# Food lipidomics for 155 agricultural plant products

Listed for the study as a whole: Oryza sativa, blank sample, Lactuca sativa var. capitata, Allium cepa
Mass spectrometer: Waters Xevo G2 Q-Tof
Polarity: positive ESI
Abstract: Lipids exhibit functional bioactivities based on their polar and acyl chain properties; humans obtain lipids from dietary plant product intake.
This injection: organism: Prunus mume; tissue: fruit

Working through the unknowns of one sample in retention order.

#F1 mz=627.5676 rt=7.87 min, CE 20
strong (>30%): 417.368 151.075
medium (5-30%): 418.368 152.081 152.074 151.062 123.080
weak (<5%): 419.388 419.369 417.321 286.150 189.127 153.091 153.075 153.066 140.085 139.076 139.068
Tentative composition C42H75O3+. Another ion of the same compound would help confirm this. Much of the strong signal is not assigned to this ion.

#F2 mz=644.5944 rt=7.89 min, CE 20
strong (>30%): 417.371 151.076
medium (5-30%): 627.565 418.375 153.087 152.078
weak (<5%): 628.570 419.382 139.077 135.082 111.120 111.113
Tentative formulas, best first: C42H78NO3+, score 0.64. Assuming C42H78NO3+: peaks explained: 417.371 C28H49O2+, 151.076 C9H11O2+. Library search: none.

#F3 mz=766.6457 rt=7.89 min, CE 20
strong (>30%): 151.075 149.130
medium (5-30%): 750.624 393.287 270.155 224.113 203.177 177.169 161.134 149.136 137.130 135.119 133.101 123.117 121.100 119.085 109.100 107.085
[M+NH4]+ of C53H80O2; a weak lead is Plastoquinone, CC(C)=CCCC(C)=CCCC(C)=CCCC(C)=CCCC(C)=CCCC(C)=CCCC(C)=CCCC(C)=CCCC(C)=CCC1=CC(=O)C(C)=C(C)C1=O or something close to it. Class: Prenol lipids. A better scan would help confirm this.
Structure candidates for C53H80O2 [M+NH4]+, most likely first: Plastoquinone, CC(C)=CCCC(C)=CCCC(C)=CCCC(C)=CCCC(C)=CCCC(C)=CCCC(C)=CCCC(C)=CCCC(C)=CCC1=CC(=O)C(C)=C(C)C1=O 0.28 | CC(C)=CCCC(C)=CCCC(C)=CCCC(C)=CCCC(C)=CCCC=C(C)CCC(C)=CCCC(C)=CCCC(C)=CCC1=CC(=O)C(C)=C(C)C1=O 0.05 | CC(C)=CCCC(C)=CCCC(C)=CCCC(C)=CCCC(C)=CCCC(C)=CCCC(C)=CCCC(C)=CCCC(C)=CCCC1=CC(=O)C=C(C)C1=O 0.03 | none of these 0.64
Assigned peaks: 151.075 C9H11O2+ | 133.101 C10H13+ | 123.117 C9H15+ | 119.085 C9H11+ | 109.100 C8H13+ | 107.085 C8H11+

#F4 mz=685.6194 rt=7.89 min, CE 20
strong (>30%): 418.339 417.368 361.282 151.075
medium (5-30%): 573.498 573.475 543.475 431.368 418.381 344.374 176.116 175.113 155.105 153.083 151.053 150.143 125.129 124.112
The ion is C44H81N2O3+. Another ion of the same compound would help confirm this. Much of the strong signal is not assigned to this ion.

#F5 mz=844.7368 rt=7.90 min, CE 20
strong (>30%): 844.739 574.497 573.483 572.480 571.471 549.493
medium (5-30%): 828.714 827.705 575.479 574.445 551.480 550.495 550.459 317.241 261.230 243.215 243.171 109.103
The ion is C53H98NO6+. A better scan would help confirm this.

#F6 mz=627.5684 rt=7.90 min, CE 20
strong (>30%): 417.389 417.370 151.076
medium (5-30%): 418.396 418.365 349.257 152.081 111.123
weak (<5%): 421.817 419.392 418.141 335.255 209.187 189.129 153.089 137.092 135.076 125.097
Tentative composition C42H75O3+.

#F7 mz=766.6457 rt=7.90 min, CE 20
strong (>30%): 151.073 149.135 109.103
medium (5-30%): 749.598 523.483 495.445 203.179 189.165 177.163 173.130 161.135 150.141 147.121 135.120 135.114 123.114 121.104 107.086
Tentative composition C53H84NO2+. A better scan would help confirm this. Much of the strong signal is not assigned to this ion.

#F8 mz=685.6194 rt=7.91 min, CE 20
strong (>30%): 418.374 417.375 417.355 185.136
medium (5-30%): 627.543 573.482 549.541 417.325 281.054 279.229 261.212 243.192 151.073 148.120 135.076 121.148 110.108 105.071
The ion is C44H81N2O3+. Another ion of the same compound would help confirm this.

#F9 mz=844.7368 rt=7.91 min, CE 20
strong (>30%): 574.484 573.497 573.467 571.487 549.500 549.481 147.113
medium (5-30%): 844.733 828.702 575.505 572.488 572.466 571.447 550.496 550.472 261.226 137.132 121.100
The ion is C53H98NO6+.

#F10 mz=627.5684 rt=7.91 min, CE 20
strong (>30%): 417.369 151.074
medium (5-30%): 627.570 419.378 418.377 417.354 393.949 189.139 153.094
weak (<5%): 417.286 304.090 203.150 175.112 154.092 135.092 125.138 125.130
The ion is C42H75O3+. Another ion of the same compound would help confirm this.

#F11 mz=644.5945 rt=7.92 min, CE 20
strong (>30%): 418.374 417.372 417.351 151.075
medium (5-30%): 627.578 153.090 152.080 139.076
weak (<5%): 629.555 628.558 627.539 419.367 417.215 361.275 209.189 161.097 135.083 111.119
Tentative formulas, best first: C42H78NO3+, score 0.80. Assuming C42H78NO3+: fragments: 417.372 C28H49O2+, 361.275 C23H37O3+, 153.090 C9H13O2+, 151.075 C9H11O2+, 139.076 C8H11O2+. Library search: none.

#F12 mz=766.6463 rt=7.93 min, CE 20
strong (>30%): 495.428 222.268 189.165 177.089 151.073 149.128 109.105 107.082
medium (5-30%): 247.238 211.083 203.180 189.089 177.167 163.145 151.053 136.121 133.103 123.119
Tentative composition C53H84NO2+. A better scan would help confirm this. Much of the strong signal is not assigned to this ion.

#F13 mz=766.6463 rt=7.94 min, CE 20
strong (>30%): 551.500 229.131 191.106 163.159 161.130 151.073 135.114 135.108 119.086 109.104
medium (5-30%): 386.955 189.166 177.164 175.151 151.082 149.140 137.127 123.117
Tentative composition C53H84NO2+. A better scan would help confirm this. Much of the strong signal is not assigned to this ion.

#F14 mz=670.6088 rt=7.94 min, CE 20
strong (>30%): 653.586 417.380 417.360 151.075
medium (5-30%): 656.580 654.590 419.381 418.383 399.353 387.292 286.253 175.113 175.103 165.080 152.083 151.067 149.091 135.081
Neutral losses: NH3 to 653.586. By mass alone: 135.081 C9H11O+. Tentative formulas, best first: C39H80N3O5+, score 0.23. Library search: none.

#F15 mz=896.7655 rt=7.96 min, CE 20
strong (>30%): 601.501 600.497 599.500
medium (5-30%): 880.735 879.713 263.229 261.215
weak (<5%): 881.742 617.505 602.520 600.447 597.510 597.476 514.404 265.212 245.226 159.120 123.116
The ion is C57H102NO6+. A better scan would help confirm this.

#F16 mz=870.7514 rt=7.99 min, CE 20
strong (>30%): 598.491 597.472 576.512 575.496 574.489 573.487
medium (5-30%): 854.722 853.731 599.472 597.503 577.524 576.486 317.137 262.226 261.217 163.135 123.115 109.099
The ion is C55H100NO6+. Class: Glycerolipids. A better scan would help confirm this.
Assigned peaks: 854.722 C54H96NO6+ (CH4 lost) | 853.731 C55H97O6+ (NH3 lost) | 597.472 C38H63NO4+• | 577.524 C40H67NO+• | 576.512 C37H68O4+• | 573.487 C37H65O4+ | 317.137 C18H21O5+ | 163.135 C11H17N+•

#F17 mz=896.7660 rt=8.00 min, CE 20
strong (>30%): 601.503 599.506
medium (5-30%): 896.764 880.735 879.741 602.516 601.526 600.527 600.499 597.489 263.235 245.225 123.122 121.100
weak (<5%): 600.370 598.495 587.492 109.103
The ion is C57H102NO6+. Class: Glycerolipids. A better scan would help confirm this.
Assigned peaks: 896.764 C57H102NO6+ precursor | 880.735 C56H98NO6+ (CH4 lost) | 879.741 C57H99O6+ (NH3 lost) | 602.516 C38H68NO4+ | 601.503 C38H67NO4+• | 600.499 C38H66NO4+ | 599.506 C39H67O4+ | 597.489 C39H65O4+ | 245.225 C18H29+

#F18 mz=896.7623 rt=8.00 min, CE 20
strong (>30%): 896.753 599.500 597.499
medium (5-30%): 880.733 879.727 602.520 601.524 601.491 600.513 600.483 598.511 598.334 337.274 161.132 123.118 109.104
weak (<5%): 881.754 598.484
The ion is C57H102NO6+. A better scan would help confirm this.

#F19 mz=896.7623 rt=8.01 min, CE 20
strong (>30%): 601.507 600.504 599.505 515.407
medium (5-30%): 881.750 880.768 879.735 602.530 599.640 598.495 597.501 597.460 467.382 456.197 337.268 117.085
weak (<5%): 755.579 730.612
The ion is C57H102NO6+. A better scan would help confirm this.

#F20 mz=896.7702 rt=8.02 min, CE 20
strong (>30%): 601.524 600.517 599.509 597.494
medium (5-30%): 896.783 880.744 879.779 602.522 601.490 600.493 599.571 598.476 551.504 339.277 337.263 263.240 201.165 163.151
The ion is C57H102NO6+. Class: Glycerolipids. A better scan would help confirm this.
Assigned peaks: 600.517 C35H70NO6+ | 551.504 C35H67O4+

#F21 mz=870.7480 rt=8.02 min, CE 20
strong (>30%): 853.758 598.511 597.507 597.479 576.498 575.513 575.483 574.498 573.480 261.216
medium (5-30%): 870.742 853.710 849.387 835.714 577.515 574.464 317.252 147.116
The ion is C55H100NO6+. A better scan would help confirm this.

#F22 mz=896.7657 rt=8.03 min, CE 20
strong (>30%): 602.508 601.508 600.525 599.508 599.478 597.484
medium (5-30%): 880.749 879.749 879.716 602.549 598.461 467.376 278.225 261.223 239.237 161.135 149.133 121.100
The ion is C57H102NO6+. A better scan would help confirm this.

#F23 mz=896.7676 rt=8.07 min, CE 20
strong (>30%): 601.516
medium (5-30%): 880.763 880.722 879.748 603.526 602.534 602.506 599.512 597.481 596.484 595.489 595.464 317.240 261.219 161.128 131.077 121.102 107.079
Likely formula C57H98O6 ([M+NH4]+, ion C57H102NO6+). Class: Glycerolipids. A better scan would help confirm this.
Assigned peaks: 879.748 C57H99O6+ (NH3 lost) | 602.534 C35H72NO6+ | 601.516 C39H69O4+

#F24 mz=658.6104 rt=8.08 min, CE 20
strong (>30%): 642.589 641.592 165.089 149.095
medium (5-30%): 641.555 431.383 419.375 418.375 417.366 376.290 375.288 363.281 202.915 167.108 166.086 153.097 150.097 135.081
Tentative composition C43H80NO3+. Another ion of the same compound would help confirm this.

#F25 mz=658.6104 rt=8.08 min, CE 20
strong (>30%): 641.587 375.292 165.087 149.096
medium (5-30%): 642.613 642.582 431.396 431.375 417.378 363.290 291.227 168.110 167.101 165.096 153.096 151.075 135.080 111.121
Tentative composition C43H80NO3+.
